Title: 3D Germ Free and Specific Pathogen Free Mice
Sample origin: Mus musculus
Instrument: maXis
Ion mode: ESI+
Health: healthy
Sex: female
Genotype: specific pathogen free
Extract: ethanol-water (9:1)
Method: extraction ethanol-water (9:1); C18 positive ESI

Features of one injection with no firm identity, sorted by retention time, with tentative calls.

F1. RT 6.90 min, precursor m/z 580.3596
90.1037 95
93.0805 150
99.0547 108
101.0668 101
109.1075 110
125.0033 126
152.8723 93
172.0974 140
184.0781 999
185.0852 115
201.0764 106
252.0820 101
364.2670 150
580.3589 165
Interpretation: Best ion formula, uncertain: C28H55NO9P+. This scan alone may not settle the call. Some main peaks are unassigned, so the spectrum may be mixed.

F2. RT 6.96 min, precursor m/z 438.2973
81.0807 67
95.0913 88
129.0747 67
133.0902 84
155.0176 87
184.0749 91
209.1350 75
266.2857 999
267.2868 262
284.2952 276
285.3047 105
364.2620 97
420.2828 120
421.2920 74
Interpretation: A weak lead: LPE O-16:1, C21H44NO6P, [M+H]+.
Peak formulas, by exact mass: 266.2857 C18H36N+; 284.2952 C18H38NO+; 364.2620 C18H39NO4P+ (C3H6O2 lost)

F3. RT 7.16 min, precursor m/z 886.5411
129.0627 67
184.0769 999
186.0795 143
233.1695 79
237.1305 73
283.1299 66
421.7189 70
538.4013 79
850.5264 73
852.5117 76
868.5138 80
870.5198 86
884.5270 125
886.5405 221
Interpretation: Best ion formula, uncertain: C46H81NO13P+.

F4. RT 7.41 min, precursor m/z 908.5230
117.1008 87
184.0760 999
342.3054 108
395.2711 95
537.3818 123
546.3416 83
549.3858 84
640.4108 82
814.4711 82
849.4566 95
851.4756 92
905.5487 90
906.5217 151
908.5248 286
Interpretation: Best ion formula, uncertain: C46H80NNaO13P+. This ion alone may not settle the call.
Peak formulas, by exact mass: 640.4108 C36H60NNaO5P+; 849.4566 C43H71NaO13P+ (C3H9N lost)

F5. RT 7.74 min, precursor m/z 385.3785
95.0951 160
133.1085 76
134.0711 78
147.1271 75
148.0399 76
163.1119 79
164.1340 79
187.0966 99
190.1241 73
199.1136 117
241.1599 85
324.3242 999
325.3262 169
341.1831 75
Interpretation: Best ion formula, uncertain: C23H49N2O2+. This scan alone may not settle the call.
Ranked candidates for C23H48N2O2 [M+H]+: N,N-dimethyl-3-(octadecanoylamino)propan-1-amine oxide, CCCCCCCCCCCCCCCCCC(=O)NCCC[N+](C)(C)[O-] 0.13; none of these 0.87
Peak formulas, by exact mass: 163.1119 C11H15O+; 324.3242 C21H42NO+ (C2H7NO lost)

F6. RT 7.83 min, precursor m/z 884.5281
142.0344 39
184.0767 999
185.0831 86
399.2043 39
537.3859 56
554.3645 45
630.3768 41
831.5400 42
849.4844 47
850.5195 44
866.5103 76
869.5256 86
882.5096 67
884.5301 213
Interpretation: Best ion formula, uncertain: C46H79NO13P+. This scan alone may not settle the call.
Peak formulas, by exact mass: 630.3768 C32H57NO9P+; 884.5301 precursor

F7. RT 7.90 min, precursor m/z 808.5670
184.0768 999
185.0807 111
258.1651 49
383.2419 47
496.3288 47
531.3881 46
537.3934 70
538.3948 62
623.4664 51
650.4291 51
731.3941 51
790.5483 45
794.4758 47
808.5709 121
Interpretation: C42H83NO11P+; most likely C42H82NO11P as [M+H]+. No structure assigned. Likely class: Glycerophospholipids.
Ranked candidates for C42H82NO11P [M+H]+: CCCCCCCCCCCCCCCC(=O)OCC(COP(=O)([O-])OCC[N+](C)(C)C)OC(=O)CCCCCCCC1OOC(CCCCCCCC)O1 0.48; none of these 0.52
Peak formulas, by exact mass: 383.2419 C21H35O6+; 531.3881 C29H55O8+; 537.3934 C28H58O7P+; 623.4664 C33H68O8P+; 808.5709 precursor

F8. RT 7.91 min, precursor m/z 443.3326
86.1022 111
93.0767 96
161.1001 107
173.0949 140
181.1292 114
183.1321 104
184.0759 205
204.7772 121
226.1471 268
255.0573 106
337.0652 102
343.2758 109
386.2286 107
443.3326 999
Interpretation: No confident formula. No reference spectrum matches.

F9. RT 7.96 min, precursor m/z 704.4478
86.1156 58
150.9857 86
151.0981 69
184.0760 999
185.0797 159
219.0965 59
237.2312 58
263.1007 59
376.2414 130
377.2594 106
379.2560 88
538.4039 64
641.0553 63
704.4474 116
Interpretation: Best ion formula, uncertain: C36H67NO10P+.
Peak formulas, by exact mass: 538.4039 C31H57NO4P+; 704.4474 precursor

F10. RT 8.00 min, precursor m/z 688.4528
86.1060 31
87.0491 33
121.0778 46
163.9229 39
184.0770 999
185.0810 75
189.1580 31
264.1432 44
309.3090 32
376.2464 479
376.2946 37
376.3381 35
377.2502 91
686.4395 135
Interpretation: Best ion formula, uncertain: C36H67NO9P+.

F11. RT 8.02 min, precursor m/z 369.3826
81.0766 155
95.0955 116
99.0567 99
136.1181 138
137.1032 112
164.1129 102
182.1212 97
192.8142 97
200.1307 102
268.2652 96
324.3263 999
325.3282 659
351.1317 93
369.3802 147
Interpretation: Best ion formula, uncertain: C23H49N2O+.

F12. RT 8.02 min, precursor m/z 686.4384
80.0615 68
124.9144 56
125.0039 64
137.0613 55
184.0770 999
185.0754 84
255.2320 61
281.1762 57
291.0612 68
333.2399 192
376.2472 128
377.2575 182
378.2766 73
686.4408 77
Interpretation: Best ion formula, uncertain: C36H65NO9P+. This scan alone may not settle the call.

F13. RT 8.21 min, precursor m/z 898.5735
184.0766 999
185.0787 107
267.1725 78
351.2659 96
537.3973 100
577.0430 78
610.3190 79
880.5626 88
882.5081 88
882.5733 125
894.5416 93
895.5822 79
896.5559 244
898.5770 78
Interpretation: Best ion formula, uncertain: C48H85NO12P+. This scan alone may not settle the call.
Peak formulas, by exact mass: 267.1725 C12H28O4P+; 351.2659 C18H40O4P+; 537.3973 C28H57O9+; 898.5770 precursor

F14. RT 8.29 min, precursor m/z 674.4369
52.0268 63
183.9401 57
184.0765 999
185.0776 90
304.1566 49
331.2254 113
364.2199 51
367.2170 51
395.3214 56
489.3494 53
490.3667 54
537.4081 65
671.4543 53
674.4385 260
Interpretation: Best ion formula, uncertain: C35H65NO9P+.
Peak formulas, by exact mass: 331.2254 C21H31O3+; 537.4081 C32H58O4P+; 674.4385 precursor

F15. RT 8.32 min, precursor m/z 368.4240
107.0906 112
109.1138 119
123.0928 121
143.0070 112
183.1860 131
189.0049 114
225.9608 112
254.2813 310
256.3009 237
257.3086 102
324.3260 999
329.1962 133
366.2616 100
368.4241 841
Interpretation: Best ion formula, uncertain: C25H54N+. Some main peaks are unassigned, so the spectrum may be mixed.

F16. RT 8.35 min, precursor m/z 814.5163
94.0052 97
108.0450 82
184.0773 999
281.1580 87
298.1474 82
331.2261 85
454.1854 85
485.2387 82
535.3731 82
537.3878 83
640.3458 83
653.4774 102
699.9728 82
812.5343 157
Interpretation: Best ion formula, uncertain: C43H77NO11P+. This scan alone may not settle the call.

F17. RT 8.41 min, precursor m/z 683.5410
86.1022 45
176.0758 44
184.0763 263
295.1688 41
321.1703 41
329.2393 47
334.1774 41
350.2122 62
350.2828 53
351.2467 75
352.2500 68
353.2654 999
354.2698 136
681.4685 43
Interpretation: Composition C38H76NaO8+; not identified further. This scan alone may not settle the call.
Peak formulas, by exact mass: 353.2654 C19H38NaO4+

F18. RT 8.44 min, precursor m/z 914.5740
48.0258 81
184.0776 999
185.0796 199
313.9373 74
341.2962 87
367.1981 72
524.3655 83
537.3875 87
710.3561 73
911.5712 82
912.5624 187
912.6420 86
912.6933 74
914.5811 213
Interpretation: Best ion formula, uncertain: C48H85NO13P+. Some main peaks are unassigned, so the spectrum may be mixed.

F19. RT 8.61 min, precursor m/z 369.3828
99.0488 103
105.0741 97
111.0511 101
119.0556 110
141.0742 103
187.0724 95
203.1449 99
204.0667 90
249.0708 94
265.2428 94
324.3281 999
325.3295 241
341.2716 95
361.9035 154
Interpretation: Best ion formula, uncertain: C23H49N2O+.

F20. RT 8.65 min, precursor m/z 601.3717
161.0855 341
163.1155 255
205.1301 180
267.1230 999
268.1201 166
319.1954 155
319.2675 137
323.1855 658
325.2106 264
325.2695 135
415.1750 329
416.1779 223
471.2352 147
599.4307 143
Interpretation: Best ion formula, uncertain: C35H53O8+. This scan alone may not settle the call. Some main peaks are unassigned, so the spectrum may be mixed.

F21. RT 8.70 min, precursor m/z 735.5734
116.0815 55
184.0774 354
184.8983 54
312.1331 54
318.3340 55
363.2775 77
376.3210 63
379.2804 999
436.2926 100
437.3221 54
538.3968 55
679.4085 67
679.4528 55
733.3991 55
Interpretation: Best ion formula, uncertain: C42H80NaO8+. This scan alone may not settle the call.
Peak formulas, by exact mass: 379.2804 C21H40NaO4+; 437.3221 C24H46NaO5+

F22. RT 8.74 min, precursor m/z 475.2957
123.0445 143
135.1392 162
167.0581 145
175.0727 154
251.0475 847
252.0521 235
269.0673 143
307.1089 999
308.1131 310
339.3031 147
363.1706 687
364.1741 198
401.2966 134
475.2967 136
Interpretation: Best ion formula, uncertain: C28H44O4P+. Likely class: Organic phosphoric acids and derivatives.
Ranked candidates for C28H43O4P [M+H]+: CC(C)(C)CC(C)(C)c1ccc(OP(=O)(O)Oc2ccc(C(C)(C)CC(C)(C)C)cc2)cc1 0.37; bis(4-tert-butylphenyl) 2-ethylhexyl phosphate, CCCCC(CC)COP(=O)(Oc1ccc(C(C)(C)C)cc1)Oc1ccc(C(C)(C)C)cc1 0.06; bis(2,4-ditert-butylphenyl) hydrogen phosphate, CC(C)(C)c1ccc(OP(=O)(O)Oc2ccc(C(C)(C)C)cc2C(C)(C)C)c(C(C)(C)C)c1 0.05; none of these 0.52
Peak formulas, by exact mass: 307.1089 C16H20O4P+; 339.3031 C25H39+; 363.1706 C20H28O4P+; 475.2967 precursor

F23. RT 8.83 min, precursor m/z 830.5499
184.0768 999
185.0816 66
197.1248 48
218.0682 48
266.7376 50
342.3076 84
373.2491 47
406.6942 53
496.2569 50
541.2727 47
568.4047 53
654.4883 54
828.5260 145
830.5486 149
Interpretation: Best ion formula, uncertain: C44H81NO11P+.
Peak formulas, by exact mass: 373.2491 C20H38O4P+; 654.4883 C37H69NO6P+; 830.5486 precursor

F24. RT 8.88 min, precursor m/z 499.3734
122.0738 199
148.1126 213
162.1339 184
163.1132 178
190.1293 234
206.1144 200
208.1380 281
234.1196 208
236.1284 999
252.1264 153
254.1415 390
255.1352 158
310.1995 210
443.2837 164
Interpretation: Best ion formula, uncertain: C27H51N2O6+. This ion alone may not settle the call.
Peak formulas, by exact mass: 148.1126 C10H14N+; 236.1284 C13H18NO3+; 254.1415 C16H18N2O+•; 255.1352 C12H19N2O4+; 310.1995 C17H28NO4+

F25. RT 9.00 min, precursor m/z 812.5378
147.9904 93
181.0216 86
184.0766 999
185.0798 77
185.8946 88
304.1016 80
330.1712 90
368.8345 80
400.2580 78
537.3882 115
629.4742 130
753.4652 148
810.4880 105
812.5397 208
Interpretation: A weak lead: PC 36:5;O2, C44H78NO10P, [M+H]+. This scan alone may not settle the call.
Peak formulas, by exact mass: 330.1712 C19H24NO4+; 812.5397 precursor

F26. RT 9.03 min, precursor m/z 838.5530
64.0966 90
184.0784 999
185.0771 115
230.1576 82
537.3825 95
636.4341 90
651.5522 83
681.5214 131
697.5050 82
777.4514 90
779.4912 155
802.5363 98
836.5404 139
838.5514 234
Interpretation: Best ion formula, uncertain: C46H81NO10P+. This scan alone may not settle the call. Some main peaks are unassigned, so the spectrum may be mixed.

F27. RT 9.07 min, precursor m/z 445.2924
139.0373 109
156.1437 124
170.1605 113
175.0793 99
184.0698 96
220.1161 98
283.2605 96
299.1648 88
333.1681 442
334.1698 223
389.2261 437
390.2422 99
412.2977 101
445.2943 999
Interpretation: Best ion formula, uncertain: C25H42NaO5+. This ion alone may not settle the call.

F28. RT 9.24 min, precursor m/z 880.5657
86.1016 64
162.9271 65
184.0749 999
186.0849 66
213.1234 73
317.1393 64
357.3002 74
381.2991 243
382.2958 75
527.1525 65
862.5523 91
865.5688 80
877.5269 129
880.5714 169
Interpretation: Best ion formula, uncertain: C48H83NO11P+. Likely class: Glycerophospholipids.
Peak formulas, by exact mass: 317.1393 C18H21O5+; 357.3002 C21H41O4+; 381.2991 C23H41O4+; 382.2958 C22H40NO4+; 880.5714 precursor

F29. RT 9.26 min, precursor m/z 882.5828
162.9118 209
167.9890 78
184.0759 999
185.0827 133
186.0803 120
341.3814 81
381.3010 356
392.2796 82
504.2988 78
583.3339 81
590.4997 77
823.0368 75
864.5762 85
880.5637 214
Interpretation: Best ion formula, uncertain: C48H85NO11P+.
Peak formulas, by exact mass: 185.0827 C12H11NO+•; 381.3010 C23H41O4+; 392.2796 C23H38NO4+; 590.4997 C33H68NO7+; 864.5762 C48H83NO10P+ (H2O lost)
